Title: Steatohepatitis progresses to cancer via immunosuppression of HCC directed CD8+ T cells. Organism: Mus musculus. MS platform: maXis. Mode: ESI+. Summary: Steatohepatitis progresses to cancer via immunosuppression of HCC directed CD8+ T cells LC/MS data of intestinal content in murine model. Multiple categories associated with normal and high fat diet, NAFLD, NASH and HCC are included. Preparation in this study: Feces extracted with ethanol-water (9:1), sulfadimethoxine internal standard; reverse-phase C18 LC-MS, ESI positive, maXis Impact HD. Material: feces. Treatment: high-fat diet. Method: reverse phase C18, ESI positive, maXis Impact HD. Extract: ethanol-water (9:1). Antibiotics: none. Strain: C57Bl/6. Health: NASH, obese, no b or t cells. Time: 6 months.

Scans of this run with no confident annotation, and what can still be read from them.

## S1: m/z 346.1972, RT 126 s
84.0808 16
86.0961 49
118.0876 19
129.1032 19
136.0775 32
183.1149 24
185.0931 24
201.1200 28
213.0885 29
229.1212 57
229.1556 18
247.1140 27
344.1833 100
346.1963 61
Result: Likely formula C15H27N3O6 ([M+H]+, ion C15H28N3O6+).
Assigned peaks: 346.1963 precursor | 229.1556 C11H21N2O3+ | 229.1212 C10H17N2O4+ | 213.0885 C9H13N2O4+ | 185.0931 C8H13N2O3+ | 183.1149 C9H15N2O2+ | 136.0775 C8H10NO+ | 129.1032 C6H13N2O+ | 118.0876 C5H12NO2+ | 86.0961 C5H12N+ | 84.0808 C5H10N+

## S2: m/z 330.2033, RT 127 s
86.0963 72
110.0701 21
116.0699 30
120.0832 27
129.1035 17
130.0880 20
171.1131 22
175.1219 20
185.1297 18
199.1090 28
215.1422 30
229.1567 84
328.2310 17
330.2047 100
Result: Best ion formula, uncertain: C15H28N3O5+.
Possible structures for C15H27N3O5 [M+H]+ (probability): 14% Thr-Pro-Ile, CCC(C)C(NC(=O)C1CCCN1C(=O)C(N)C(C)O)C(=O)O | 6% Thr-Leu-Pro, CC(C)CC(NC(=O)C(N)C(C)O)C(=O)N1CCCC1C(=O)O | 4% Thr-Ile-Pro, CCC(C)C(NC(=O)C(N)C(C)O)C(=O)N1CCCC1C(=O)O | 76% other
Assigned peaks: 330.2047 precursor | 229.1567 C11H21N2O3+ | 199.1090 C9H15N2O3+ | 185.1297 C9H17N2O2+ | 171.1131 C8H15N2O2+ | 130.0880 C6H12NO2+ | 129.1035 C6H13N2O+ | 116.0699 C5H10NO2+ | 86.0963 C5H12N+

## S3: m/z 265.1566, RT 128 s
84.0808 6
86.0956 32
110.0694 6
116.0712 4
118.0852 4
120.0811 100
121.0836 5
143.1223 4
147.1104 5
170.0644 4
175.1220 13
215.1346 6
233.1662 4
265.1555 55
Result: [M+H]+ of C14H20N2O3; probably Phenylalanylvaline, CC(C)C(NC(=O)C(N)Cc1ccccc1)C(=O)O or a near isomer.
Possible structures for C14H20N2O3 [M+H]+ (probability): 84% Phenylalanylvaline, CC(C)C(NC(=O)C(N)Cc1ccccc1)C(=O)O | 16% other
Assigned peaks: 265.1555 precursor | 120.0811 C8H10N+ | 86.0956 C5H12N+ | 84.0808 C5H10N+

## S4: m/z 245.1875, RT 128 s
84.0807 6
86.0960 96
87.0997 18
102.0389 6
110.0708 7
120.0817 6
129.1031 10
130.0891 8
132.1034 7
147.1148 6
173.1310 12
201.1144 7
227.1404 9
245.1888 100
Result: Likely formula C12H24N2O3 ([M+H]+, ion C12H25N2O3+). Likely class: Carboxylic acids and derivatives.
Possible structures for C12H24N2O3 [M+H]+ (probability): 13% Leucylleucine, CC(C)CC(N)C(=O)NC(CC(C)C)C(=O)O | 6% H-Leu-Ile-OH, CCC(C)C(NC(=O)C(N)CC(C)C)C(=O)O | 81% other
Assigned peaks: 245.1888 precursor | 173.1310 C8H17N2O2+ (loss of C4H8O) | 147.1148 C6H15N2O2+ (loss of C6H10O) | 132.1034 C6H14NO2+ | 129.1031 C6H13N2O+ | 120.0817 C8H10N+ | 86.0960 C5H12N+ | 84.0807 C5H10N+

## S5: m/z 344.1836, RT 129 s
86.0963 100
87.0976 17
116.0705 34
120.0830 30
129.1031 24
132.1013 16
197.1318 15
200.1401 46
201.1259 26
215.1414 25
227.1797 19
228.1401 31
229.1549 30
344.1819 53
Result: Best ion formula, uncertain: C15H26N3O6+. This scan alone may not settle the call.
Assigned peaks: 344.1819 precursor | 229.1549 C11H21N2O3+ | 215.1414 C10H19N2O3+ | 201.1259 C9H17N2O3+ | 200.1401 C9H18N3O2+ | 132.1013 C6H14NO2+ | 129.1031 C6H13N2O+ | 116.0705 C5H10NO2+ | 86.0963 C5H12N+

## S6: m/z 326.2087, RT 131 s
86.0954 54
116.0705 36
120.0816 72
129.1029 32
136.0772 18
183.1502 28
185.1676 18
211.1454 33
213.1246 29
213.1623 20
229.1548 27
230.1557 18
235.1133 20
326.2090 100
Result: Best ion formula, uncertain: C16H28N3O4+.
Assigned peaks: 326.2090 precursor | 230.1557 C15H20NO+ (loss of CH8N2O3) | 229.1548 C11H21N2O3+ (loss of C5H7NO) | 213.1623 C11H21N2O2+ | 213.1246 C10H17N2O3+ | 211.1454 C11H19N2O2+ | 185.1676 C10H21N2O+ | 183.1502 C10H19N2O+ | 136.0772 C8H10NO+ | 129.1029 C6H13N2O+ | 120.0816 C8H10N+ | 116.0705 C5H10NO2+ | 86.0954 C5H12N+

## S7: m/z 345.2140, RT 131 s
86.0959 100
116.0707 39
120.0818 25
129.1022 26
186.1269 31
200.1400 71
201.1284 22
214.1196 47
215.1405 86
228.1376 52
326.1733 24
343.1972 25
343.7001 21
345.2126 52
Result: Likely formula C15H28N4O5 ([M+H]+, ion C15H29N4O5+).
Assigned peaks: 345.2126 precursor | 215.1405 C10H19N2O3+ | 214.1196 C9H16N3O3+ | 200.1400 C9H18N3O2+ | 186.1269 C13H16N+ | 129.1022 C6H13N2O+ | 120.0818 C8H10N+ | 116.0707 C5H10NO2+ | 86.0959 C5H12N+

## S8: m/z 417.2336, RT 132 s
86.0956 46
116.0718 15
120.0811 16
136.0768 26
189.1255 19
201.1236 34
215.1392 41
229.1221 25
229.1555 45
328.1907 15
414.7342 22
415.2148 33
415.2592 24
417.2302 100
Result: By mass alone: 116.0718 C5H10NO2+, 86.0956 C5H12N+. Formula: undetermined. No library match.

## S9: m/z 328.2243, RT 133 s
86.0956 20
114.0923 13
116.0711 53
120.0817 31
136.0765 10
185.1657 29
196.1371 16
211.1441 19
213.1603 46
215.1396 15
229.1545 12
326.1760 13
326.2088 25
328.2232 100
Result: Tentatively Ile-Val-Pro, CCC(C)C(N)C(=O)NC(C(=O)N1CCCC1C(=O)O)C(C)C or a related isomer (C16H29N3O4, [M+H]+).
Possible structures for C16H29N3O4 [M+H]+ (probability): 6% Leu-Val-Pro, CC(C)CC(N)C(=O)NC(C(=O)N1CCCC1C(=O)O)C(C)C | 6% Ile-Val-Pro, CCC(C)C(N)C(=O)NC(C(=O)N1CCCC1C(=O)O)C(C)C | 88% other
Assigned peaks: 328.2232 precursor | 229.1545 C11H21N2O3+ (loss of C5H9NO) | 215.1396 C10H19N2O3+ | 213.1603 C11H21N2O2+ | 211.1441 C11H19N2O2+ | 185.1657 C10H21N2O+ | 136.0765 C8H10NO+ | 120.0817 C8H10N+ | 116.0711 C5H10NO2+ | 114.0923 C6H12NO+ | 86.0956 C5H12N+

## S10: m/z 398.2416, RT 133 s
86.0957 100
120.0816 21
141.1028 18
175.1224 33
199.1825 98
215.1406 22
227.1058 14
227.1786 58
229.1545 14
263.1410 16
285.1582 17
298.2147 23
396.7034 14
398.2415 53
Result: By mass alone: 120.0816 C8H10N+, 86.0957 C5H12N+. Formula: undetermined. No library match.

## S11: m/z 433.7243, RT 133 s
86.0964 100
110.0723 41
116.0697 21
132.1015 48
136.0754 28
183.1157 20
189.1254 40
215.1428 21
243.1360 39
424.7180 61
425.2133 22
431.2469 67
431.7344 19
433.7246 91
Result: By mass alone: 116.0697 C5H10NO2+, 86.0964 C5H12N+. Formula: undetermined. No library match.

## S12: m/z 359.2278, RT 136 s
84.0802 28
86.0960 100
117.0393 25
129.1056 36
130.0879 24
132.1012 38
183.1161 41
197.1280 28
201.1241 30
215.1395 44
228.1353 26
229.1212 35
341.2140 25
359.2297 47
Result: Best ion formula, uncertain: C16H31N4O5+. This scan alone may not settle the call.
Assigned peaks: 359.2297 precursor | 228.1353 C10H18N3O3+ | 215.1395 C10H19N2O3+ | 201.1241 C9H17N2O3+ | 197.1280 C10H17N2O2+ | 183.1161 C14H15+ | 130.0879 C6H12NO2+ | 86.0960 C5H12N+ | 84.0802 C5H10N+

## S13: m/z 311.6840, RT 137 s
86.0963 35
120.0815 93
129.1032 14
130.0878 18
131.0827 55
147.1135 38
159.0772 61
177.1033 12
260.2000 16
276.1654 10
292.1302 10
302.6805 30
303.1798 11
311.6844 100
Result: By mass alone: 86.0963 C5H12N+. Formula: undetermined. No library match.

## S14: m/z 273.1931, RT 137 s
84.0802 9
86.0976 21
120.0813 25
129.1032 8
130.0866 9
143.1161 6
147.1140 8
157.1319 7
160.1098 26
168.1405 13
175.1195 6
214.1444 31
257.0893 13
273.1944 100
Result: Likely formula C12H24N4O3 ([M+H]+, ion C12H25N4O3+). Likely class: Carboxylic acids and derivatives. This scan alone may not settle the call.
Possible structures for C12H24N4O3 [M+H]+ (probability): 11% CCC(C)C(NC(=O)CCCCNC(=N)N)C(=O)O (in silico) | 7% CC(C)CC(NC(=O)CCCCNC(=N)N)C(=O)O (in silico) | 82% other
Assigned peaks: 273.1944 precursor | 214.1444 C11H20NO3+ (loss of CH5N3) | 175.1195 C6H15N4O2+ (loss of C6H10O) | 168.1405 C10H18NO+ | 160.1098 C6H14N3O2+ | 147.1140 C6H15N2O2+ | 130.0866 C6H12NO2+ | 129.1032 C6H13N2O+ | 120.0813 C8H10N+ | 86.0976 C5H12N+ | 84.0802 C5H10N+

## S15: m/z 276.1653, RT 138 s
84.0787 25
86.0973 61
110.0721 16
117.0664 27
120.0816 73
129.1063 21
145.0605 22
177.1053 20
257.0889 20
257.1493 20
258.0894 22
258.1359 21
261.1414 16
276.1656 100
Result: By mass alone: 145.0605 C5H9N2O3+, 86.0973 C5H12N+. Formula: undetermined. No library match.

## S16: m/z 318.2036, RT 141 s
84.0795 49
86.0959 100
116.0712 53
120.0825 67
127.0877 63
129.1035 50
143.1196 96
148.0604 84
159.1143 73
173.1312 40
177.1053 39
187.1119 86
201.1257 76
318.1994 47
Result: Likely formula C14H27N3O5 ([M+H]+, ion C14H28N3O5+). This scan alone may not settle the call.
Assigned peaks: 201.1257 C9H17N2O3+ | 187.1119 C13H15O+ | 159.1143 C7H15N2O2+ | 148.0604 C5H10NO4+ | 143.1196 C7H15N2O+ | 129.1035 C6H13N2O+ | 127.0877 C6H11N2O+ | 120.0825 C8H10N+ | 116.0712 C5H10NO2+ | 86.0959 C5H12N+

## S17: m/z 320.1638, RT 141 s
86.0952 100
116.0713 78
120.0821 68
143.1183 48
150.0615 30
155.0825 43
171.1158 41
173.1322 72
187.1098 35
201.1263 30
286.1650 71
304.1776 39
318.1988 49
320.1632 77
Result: Likely formula C16H21N3O4 ([M+H]+, ion C16H22N3O4+). This scan alone may not settle the call.
Possible structures for C16H21N3O4 [M+H]+ (probability): 8% Gly-Phe-Pro, NCC(=O)NC(Cc1ccccc1)C(=O)N1CCCC1C(=O)O | 8% Gly-Pro-Phe, NCC(=O)N1CCCC1C(=O)NC(Cc1ccccc1)C(=O)O | 84% other
Assigned peaks: 320.1632 precursor | 187.1098 C8H15N2O3+ | 173.1322 C13H17+ | 155.0825 C7H11N2O2+ | 143.1183 C7H15N2O+ | 120.0821 C8H10N+ | 116.0713 C5H10NO2+

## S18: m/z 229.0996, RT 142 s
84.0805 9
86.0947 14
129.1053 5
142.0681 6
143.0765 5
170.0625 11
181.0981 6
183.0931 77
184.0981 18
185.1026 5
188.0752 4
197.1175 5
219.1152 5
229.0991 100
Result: Best ion formula, uncertain: C13H13N2O2+. This scan alone may not settle the call.
Possible structures for C13H12N2O2 [M+H]+ (probability): 44% CC1=NC(C(=O)O)Cc2c1[nH]c1ccccc21 | 56% other
Assigned peaks: 229.0991 precursor | 183.0931 C12H11N2+ (loss of CH2O2) | 170.0625 C11H8NO+ (loss of C2H5NO)

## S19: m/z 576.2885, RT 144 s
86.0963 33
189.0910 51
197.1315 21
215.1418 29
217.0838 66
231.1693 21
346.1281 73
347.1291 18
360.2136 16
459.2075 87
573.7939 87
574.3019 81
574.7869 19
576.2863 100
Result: By mass alone: 86.0963 C5H12N+. Formula: undetermined. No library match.

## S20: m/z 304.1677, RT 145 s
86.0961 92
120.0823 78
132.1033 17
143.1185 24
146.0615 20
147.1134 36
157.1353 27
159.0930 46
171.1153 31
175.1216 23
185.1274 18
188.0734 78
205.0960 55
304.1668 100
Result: [M+H]+ of C16H21N3O3; probably Val-trp, CC(C)C(N)C(=O)NC(Cc1c[nH]c2ccccc12)C(=O)O or a near isomer.
Possible structures for C16H21N3O3 [M+H]+ (probability): 28% 2-(2-aminopentanoylamino)-3-(1H-indol-3-yl)propanoic acid, CCCC(N)C(=O)NC(Cc1c[nH]c2ccccc12)C(=O)O | 28% Val-trp, CC(C)C(N)C(=O)NC(Cc1c[nH]c2ccccc12)C(=O)O | 3% tryptophylvaline, CC(C)C(NC(=O)C(N)Cc1c[nH]c2ccccc12)C(=O)O | 41% other
Assigned peaks: 304.1668 precursor | 188.0734 C11H10NO2+ | 171.1153 C8H15N2O2+ | 159.0930 C10H11N2+ | 157.1353 C8H17N2O+ | 147.1134 C6H15N2O2+ | 146.0615 C9H8NO+ | 143.1185 C7H15N2O+ | 132.1033 C6H14NO2+ | 120.0823 C8H10N+ | 86.0961 C5H12N+

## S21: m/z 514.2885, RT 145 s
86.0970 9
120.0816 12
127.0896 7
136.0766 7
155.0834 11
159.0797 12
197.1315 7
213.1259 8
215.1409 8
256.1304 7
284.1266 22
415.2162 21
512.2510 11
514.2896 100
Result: Likely formula C23H39N5O8 ([M+H]+, ion C23H40N5O8+). This scan alone may not settle the call.
Assigned peaks: 514.2896 precursor | 284.1266 C12H18N3O5+ | 256.1304 C11H18N3O4+ | 215.1409 C10H19N2O3+ | 213.1259 C10H17N2O3+ | 155.0834 C7H11N2O2+ | 136.0766 C8H10NO+ | 120.0816 C8H10N+ | 86.0970 C5H12N+

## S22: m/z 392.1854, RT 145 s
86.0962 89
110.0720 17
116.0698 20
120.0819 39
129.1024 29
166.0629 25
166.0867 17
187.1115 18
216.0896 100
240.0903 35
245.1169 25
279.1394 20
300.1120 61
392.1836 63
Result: By mass alone: 120.0819 C8H10N+, 116.0698 C5H10NO2+, 86.0962 C5H12N+. Formula: undetermined. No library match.

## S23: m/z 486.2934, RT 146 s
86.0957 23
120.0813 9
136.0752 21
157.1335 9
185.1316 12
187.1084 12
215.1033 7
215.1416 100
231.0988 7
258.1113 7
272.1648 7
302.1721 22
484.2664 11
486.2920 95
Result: Likely formula C22H39N5O7 ([M+H]+, ion C22H40N5O7+). This scan alone may not settle the call.
Possible structures for C22H39N5O7 [M+H]+ (probability): 8% CC(C)CC(N)C(=O)NC(C)C(=O)NC(CO)C(=O)N1CCCC1C(=O)NC(C(=O)O)C(C)C (in silico) | 3% CC(C)CC(NC(=O)C(C)N)C(=O)NC(CO)C(=O)N1CCCC1C(=O)NC(C(=O)O)C(C)C (in silico) | 89% other
Assigned peaks: 486.2920 precursor | 302.1721 C13H24N3O5+ | 231.0988 C9H15N2O5+ | 215.1416 C10H19N2O3+ | 215.1033 C9H15N2O4+ | 187.1084 C8H15N2O3+ | 185.1316 C14H17+ | 157.1335 C8H17N2O+ | 120.0813 C8H10N+ | 86.0957 C5H12N+

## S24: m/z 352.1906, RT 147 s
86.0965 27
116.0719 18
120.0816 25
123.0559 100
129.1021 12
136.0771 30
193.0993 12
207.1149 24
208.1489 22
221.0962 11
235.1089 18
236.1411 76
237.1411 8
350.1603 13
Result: Best ion formula, uncertain: C17H26N3O5+.
Assigned peaks: 237.1411 C16H17N2+ | 236.1411 C12H18N3O2+ | 235.1089 C12H15N2O3+ | 221.0962 C16H13O+ | 207.1149 C11H15N2O2+ | 193.0993 C10H13N2O2+ | 136.0771 C8H10NO+ | 129.1021 C6H13N2O+ | 123.0559 C6H7N2O+ | 120.0816 C8H10N+ | 116.0719 C5H10NO2+ | 86.0965 C5H12N+

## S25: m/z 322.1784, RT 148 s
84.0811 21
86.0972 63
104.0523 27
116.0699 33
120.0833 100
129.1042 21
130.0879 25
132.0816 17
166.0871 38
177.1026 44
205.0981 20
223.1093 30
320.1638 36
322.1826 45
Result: Best ion formula, uncertain: C16H24N3O4+.
Assigned peaks: 223.1093 C11H15N2O3+ (loss of C5H9NO) | 205.0981 C11H13N2O2+ | 177.1026 C10H13N2O+ | 166.0871 C9H12NO2+ | 132.0816 C9H10N+ | 130.0879 C6H12NO2+ | 129.1042 C6H13N2O+ | 116.0699 C5H10NO2+ | 86.0972 C5H12N+ | 84.0811 C5H10N+

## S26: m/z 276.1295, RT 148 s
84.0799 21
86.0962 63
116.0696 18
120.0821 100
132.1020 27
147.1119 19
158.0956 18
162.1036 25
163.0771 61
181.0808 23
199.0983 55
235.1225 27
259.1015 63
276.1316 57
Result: By mass alone: 120.0821 C8H10N+, 116.0696 C5H10NO2+, 86.0962 C5H12N+, 84.0799 C5H10N+. Formula: undetermined. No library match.

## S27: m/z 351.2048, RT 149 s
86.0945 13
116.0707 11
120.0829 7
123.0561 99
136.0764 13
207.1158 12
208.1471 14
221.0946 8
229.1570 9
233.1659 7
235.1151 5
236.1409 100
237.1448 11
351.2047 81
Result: Best ion formula, uncertain: C17H27N4O4+.
Assigned peaks: 351.2047 precursor | 236.1409 C12H18N3O2+ | 233.1659 C14H21N2O+ | 229.1570 C11H21N2O3+ | 221.0946 C11H13N2O3+ | 136.0764 C8H10NO+ | 123.0561 C6H7N2O+ | 120.0829 C8H10N+ | 116.0707 C5H10NO2+

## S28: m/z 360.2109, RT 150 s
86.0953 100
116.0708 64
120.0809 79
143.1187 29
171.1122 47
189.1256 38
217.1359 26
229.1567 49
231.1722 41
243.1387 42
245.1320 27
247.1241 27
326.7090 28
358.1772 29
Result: Likely formula C16H29N3O6 ([M+H]+, ion C16H30N3O6+). This scan alone may not settle the call.
Assigned peaks: 245.1320 C14H17N2O2+ | 231.1722 C11H23N2O3+ | 229.1567 C11H21N2O3+ | 217.1359 C13H17N2O+ | 189.1256 C8H17N2O3+ | 171.1122 C8H15N2O2+ | 143.1187 C7H15N2O+ | 120.0809 C8H10N+ | 116.0708 C5H10NO2+

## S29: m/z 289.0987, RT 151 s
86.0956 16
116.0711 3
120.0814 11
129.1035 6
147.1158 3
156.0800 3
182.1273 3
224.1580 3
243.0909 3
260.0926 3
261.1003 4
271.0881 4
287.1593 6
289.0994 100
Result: Mass differences fit H2O to 271.0881. By mass alone: 120.0814 C8H10N+, 116.0711 C5H10NO2+, 86.0956 C5H12N+. Formula: undetermined. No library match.
